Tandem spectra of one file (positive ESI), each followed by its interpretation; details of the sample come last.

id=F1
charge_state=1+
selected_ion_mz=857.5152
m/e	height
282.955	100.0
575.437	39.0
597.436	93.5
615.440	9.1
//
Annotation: Tentative composition C43H79NaO13P+. This scan alone may not settle the call. RT = 15.1 min

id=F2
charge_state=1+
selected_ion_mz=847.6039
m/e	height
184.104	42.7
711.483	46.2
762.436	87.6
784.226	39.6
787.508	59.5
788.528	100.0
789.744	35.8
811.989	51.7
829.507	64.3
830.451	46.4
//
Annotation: Tentative composition C48H83N2O10+. Some main peaks are unassigned, so the spectrum may be mixed. RT = 15.5 min

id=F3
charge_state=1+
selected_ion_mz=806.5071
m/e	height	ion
152.007	4.9	C3H3N3NaO3+
219.175	4.0	C15H23O+
241.157	3.8	C15H22NaO+
370.174	20.2	C18H25N3NaO4+
588.342	14.9
806.509	100.0	precursor
//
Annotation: Tentatively CC(C)Cc1cc(Cn2c(=O)n(Cc3cc(CC(C)C)c(O)c(C(C)(C)C)c3)c(=O)n(Cc3cc(CC(C)C)c(O)c(C(C)(C)C)c3)c2=O)cc(C(C)(C)C)c1O or a related isomer (C48H69N3O6, [M+Na]+). RT = 14.2 min.
Chance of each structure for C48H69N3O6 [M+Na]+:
Irganox 3114, CC(C)(C)c1cc(Cn2c(=O)n(Cc3cc(C(C)(C)C)c(O)c(C(C)(C)C)c3)c(=O)n(Cc3cc(C(C)(C)C)c(O)c(C(C)(C)C)c3)c2=O)cc(C(C)(C)C)c1O 0.30
CC(C)Cc1cc(Cn2c(=O)n(Cc3cc(CC(C)C)c(O)c(C(C)(C)C)c3)c(=O)n(Cc3cc(CC(C)C)c(O)c(C(C)(C)C)c3)c2=O)cc(C(C)(C)C)c1O 0.03
other 0.67

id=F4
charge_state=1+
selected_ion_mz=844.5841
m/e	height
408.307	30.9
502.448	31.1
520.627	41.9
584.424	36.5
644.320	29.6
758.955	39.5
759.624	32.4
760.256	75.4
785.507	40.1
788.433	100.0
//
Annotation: Tentative composition C49H83NO8P+. This scan alone may not settle the call. Some main peaks are unassigned, so the spectrum may be mixed. RT = 14.2 min

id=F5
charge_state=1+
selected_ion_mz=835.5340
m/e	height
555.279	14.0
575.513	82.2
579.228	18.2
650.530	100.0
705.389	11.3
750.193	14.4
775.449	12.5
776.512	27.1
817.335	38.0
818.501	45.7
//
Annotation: Tentative composition C43H80O13P+. This scan alone may not settle the call. RT = 15.1 min

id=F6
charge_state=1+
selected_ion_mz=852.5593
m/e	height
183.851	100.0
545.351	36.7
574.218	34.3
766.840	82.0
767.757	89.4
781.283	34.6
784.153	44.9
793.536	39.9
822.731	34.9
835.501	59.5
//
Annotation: Tentative composition C43H83NO13P+. Another ion of the same compound would help confirm this. RT = 15.1 min

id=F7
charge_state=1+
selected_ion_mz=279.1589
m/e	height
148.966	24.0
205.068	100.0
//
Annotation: Tentative composition C16H23O4+. Some main peaks are unassigned, so the spectrum may be mixed. RT = 14.9 min

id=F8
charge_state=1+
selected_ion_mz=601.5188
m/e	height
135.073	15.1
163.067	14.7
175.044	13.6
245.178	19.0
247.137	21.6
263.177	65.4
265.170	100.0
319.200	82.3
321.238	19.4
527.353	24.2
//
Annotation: Tentative composition C39H69O4+. This scan alone may not settle the call. Some main peaks are unassigned, so the spectrum may be mixed. RT = 15.4 min

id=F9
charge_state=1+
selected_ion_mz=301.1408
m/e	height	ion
240.149	100.0	C15H21NaO+•
283.190	6.1
//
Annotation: Tentative composition C16H22NaO4+. RT = 14.7 min.
Chance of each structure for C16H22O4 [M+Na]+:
Dibutyl phthalate, CCCCOC(=O)c1ccccc1C(=O)OCCCC 0.09
MEHP, CCCCC(CC)COC(=O)c1ccccc1C(=O)O 0.04
other 0.87

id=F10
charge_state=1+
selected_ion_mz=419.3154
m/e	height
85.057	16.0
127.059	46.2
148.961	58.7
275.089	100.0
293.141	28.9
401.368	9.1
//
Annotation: Composition C26H43O4+; not identified further. This scan alone may not settle the call. Some main peaks are unassigned, so the spectrum may be mixed. RT = 14.7 min

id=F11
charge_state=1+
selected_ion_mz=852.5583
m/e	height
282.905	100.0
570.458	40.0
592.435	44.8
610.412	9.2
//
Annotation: Tentative composition C43H83NO13P+. Another ion of the same compound would help confirm this. Some main peaks are unassigned, so the spectrum may be mixed. RT = 15.5 min

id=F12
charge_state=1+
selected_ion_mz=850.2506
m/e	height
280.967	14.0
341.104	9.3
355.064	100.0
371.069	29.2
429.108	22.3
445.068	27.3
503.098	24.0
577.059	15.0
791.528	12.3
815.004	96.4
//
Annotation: Likely siloxane background ion. This scan alone may not settle the call. RT = 15.7 min

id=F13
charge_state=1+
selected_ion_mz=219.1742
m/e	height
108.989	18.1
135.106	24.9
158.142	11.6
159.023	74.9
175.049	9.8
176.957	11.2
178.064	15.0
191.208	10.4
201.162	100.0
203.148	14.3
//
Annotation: Tentative composition C15H23O+. This scan alone may not settle the call. Some main peaks are unassigned, so the spectrum may be mixed. RT = 14.3 min

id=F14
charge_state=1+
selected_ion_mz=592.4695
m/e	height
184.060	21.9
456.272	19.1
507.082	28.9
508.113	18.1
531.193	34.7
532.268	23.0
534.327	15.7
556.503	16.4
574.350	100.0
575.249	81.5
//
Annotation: Composition C32H67NO6P+; not identified further. This scan alone may not settle the call. Some main peaks are unassigned, so the spectrum may be mixed. RT = 14.8 min

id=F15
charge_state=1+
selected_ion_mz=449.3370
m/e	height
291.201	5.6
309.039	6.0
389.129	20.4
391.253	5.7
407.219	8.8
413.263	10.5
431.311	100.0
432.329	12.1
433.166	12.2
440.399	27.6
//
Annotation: Tentative composition C26H45N2O4+. This scan alone may not settle the call. Some main peaks are unassigned, so the spectrum may be mixed. RT = 15.0 min

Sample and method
Species: Homo sapiens
Acquired on: LTQ Velos ETD
Study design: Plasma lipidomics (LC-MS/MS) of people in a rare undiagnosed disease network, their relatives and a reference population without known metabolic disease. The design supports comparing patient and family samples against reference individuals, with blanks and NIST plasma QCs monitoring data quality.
Method: LC-MS/MS lipidomics positive mode
Material: blood plasma
Clinical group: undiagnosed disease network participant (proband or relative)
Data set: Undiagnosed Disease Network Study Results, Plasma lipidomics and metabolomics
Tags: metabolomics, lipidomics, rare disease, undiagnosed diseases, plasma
